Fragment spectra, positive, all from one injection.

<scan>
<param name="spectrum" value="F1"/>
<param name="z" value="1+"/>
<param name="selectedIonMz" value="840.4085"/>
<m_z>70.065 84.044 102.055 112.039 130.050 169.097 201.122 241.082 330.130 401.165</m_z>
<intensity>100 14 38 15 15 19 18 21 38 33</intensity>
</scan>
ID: Best ion formula, uncertain: C36H58N9O14+. This ion alone may not settle the call. (p = 0.52). Eluted at 3.9 min.
Fragment ions: 241.082 C10H13N2O5+ | 201.122 C9H17N2O3+ | 169.097 C8H13N2O2+ | 130.050 C5H8NO3+ | 112.039 C5H6NO2+ | 102.055 C4H8NO2+ | 84.044 C4H6NO+ | 70.065 C4H8N+

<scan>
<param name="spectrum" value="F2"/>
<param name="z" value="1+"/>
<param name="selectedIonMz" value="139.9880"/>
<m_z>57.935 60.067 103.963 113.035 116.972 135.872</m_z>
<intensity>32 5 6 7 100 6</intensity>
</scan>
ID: Reads as inorganic or metal-containing ion. (p = 0.65). Eluted at 4.0 min.

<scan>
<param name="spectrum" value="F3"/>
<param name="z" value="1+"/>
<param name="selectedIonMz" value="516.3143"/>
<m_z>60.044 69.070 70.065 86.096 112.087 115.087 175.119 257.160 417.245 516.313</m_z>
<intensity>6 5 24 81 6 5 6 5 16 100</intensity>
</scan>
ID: Likely formula C22H41N7O7 ([M+H]+, ion C22H42N7O7+). (p = 0.85). Eluted at 4.0 min.
Fragment ions: 516.313 C22H42N7O7+ precursor | 417.245 C17H33N6O6+ (loss of C5H9NO) | 257.160 C11H21N4O3+ | 175.119 C6H15N4O2+ | 115.087 C5H11N2O+ | 112.087 C5H10N3+ | 86.096 C5H12N+ | 70.065 C4H8N+ | 69.070 C5H9+ | 60.044 C2H6NO+

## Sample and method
Source: Mus musculus
MS platform: Q Exactive
Genotype: wild type
Extract: 70% methanol
Material: jejunum
Dataset: BAAT knockout mouse metabolome
Tags: Mouse, bile acid, BAAT
